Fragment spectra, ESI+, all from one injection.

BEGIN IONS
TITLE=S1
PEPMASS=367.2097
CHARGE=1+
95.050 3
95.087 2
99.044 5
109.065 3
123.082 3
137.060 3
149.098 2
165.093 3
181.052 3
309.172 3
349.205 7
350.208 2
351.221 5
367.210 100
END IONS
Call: Low-mass fragments fit 109.065 C7H9O+, 99.044 C5H7O2+, 95.050 C6H7O+. tR 156 s.

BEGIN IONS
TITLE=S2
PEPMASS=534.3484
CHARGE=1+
87.045 9 C4H7O2+
89.060 87 C4H9O2+
90.064 4
103.076 100 C5H11O2+
104.079 6
117.091 4 C6H13O2+
131.070 3
133.086 60 C6H13O3+
134.089 4
147.102 38 C7H15O3+
148.105 4
177.112 19 C8H17O4+
517.322 10 C23H49O12+ (loss of NH3)
534.348 4 precursor
END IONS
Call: [M+NH4]+ of C23H48O12, probably COCCOCCOCCOCCOCCOCCOCCOCCOCCOCCOCCO. (p = 0.77). tR 156 s.
Ranked candidates for C23H48O12 [M+NH4]+: COCCOCCOCCOCCOCCOCCOCCOCCOCCOCCOCCO 77%; not listed 23%

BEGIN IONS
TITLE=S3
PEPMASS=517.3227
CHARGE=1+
87.045 16 C4H7O2+
89.060 100 C4H9O2+
103.039 8 C4H7O3+
103.076 100 C5H11O2+
104.080 6
117.093 5
133.086 53 C6H13O3+
137.060 6 C8H9O2+
147.102 24 C7H15O3+
177.112 13 C8H17O4+
181.050 19 C9H9O4+
267.156 9
365.092 5
501.099 20
END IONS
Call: [M+H]+ of C23H48O12; best candidate, uncertain: COCCOCCOCCOCCOCCOCCOCCOCCOCCOCCOCCO. (p = 0.68). tR 156 s.
Ranked candidates for C23H48O12 [M+H]+: COCCOCCOCCOCCOCCOCCOCCOCCOCCOCCOCCO 68%; not listed 32%

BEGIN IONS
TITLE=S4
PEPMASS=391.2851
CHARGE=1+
137.060 6 C8H9O2+
149.023 100 C8H5O3+
150.027 10
167.034 10 C8H7O4+
167.070 4
177.091 18 C11H13O2+
181.050 5 C9H9O4+
193.086 10 C11H13O3+
260.150 32
261.153 4
END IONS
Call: Ion C24H39O4+, likely [M+H]+ of C24H38O4; structure open. (p = 0.85). tR 156 s.

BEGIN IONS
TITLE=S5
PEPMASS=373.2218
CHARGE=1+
95.086 16 C7H11+
107.086 11 C8H11+
109.101 68 C8H13+
119.086 37 C9H11+
121.101 10
133.101 19 C10H13+
135.117 100 C10H15+
136.120 13
137.096 13 C9H13O+
151.148 10 C11H19+
175.148 53 C13H19+
193.159 73 C13H21O+
194.162 12
211.169 52 C13H23O2+
END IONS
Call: Ion C19H33O7+, likely [M+H]+ of C19H32O7; structure open. Class: Fatty Acyls. (p = 0.98). tR 157 s.
Ranked candidates for C19H32O7 [M+H]+: CC1=CC(=O)CC(C)(C)C1CCC(C)OC1OC(CO)C(O)C(O)C1O 12%; not listed 88%

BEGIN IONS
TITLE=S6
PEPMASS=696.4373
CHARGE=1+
87.045 18 C4H7O2+
89.060 100 C4H9O2+
90.063 4
131.070 5 C6H11O3+
133.086 70 C6H13O3+
134.089 5
175.096 4 C8H15O4+
177.112 19 C8H17O4+
221.138 3
679.411 3
END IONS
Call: [M+NH4]+ of C30H62O16, probably HO-PEG15-OH, OCCOCCOCCOCCOCCOCCOCCOCCOCCOCCOCCOCCOCCOCCOCCO. (p = 0.89). tR 158 s.
Ranked candidates for C30H62O16 [M+NH4]+: HO-PEG15-OH, OCCOCCOCCOCCOCCOCCOCCOCCOCCOCCOCCOCCOCCOCCOCCO 89%; not listed 11%

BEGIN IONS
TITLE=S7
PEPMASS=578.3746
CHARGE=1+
87.045 10 C4H7O2+
89.060 92 C4H9O2+
90.064 4
103.076 100 C5H11O2+
104.079 6
117.091 6 C6H13O2+
131.070 3
133.086 62 C6H13O3+
134.089 5
147.102 37 C7H15O3+
177.112 18 C8H17O4+
221.138 4
561.347 7 C25H53O13+ (loss of NH3)
578.375 4 precursor
END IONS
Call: [M+NH4]+ of C25H52O13, probably COCCOCCOCCOCCOCCOCCOCCOCCOCCOCCOCCOCCO. Class: Organooxygen compounds. (p = 0.70). tR 160 s.
Ranked candidates for C25H52O13 [M+NH4]+: COCCOCCOCCOCCOCCOCCOCCOCCOCCOCCOCCOCCO 70%; not listed 30%

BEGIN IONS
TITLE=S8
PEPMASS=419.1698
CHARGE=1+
107.049 9 C7H7O+
145.065 7 C10H9O+
167.070 51 C9H11O3+
173.060 20 C11H9O2+
205.086 29 C12H13O3+
217.086 26 C13H13O3+
247.096 14 C14H15O4+
315.086 60 C17H15O6+
316.089 15
330.109 100 C18H18O6+•
331.113 29
343.117 9 C19H19O6+ (loss of C3H8O2)
351.122 10 C21H19O5+ (loss of CH8O3)
383.148 16 C22H23O6+ (loss of 2 H2O)
END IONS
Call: Likely syringaresinol, COc1cc(C2OCC3C(c4cc(OC)c(O)c(OC)c4)OCC23)cc(OC)c1O or a close isomer (C22H26O8, [M+H]+). (p = 0.80). tR 161 s.
Ranked candidates for C22H26O8 [M+H]+: syringaresinol, COc1cc(C2OCC3C(c4cc(OC)c(O)c(OC)c4)OCC23)cc(OC)c1O 44%; not listed 56%

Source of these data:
Source given for the study: environmental samples
Acquired on: Q Exactive
Preparation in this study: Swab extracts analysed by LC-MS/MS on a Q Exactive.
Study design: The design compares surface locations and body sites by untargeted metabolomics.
This injection: material: car surface swab; area: driver
Dataset: MS Human habitat Group 3
Accession: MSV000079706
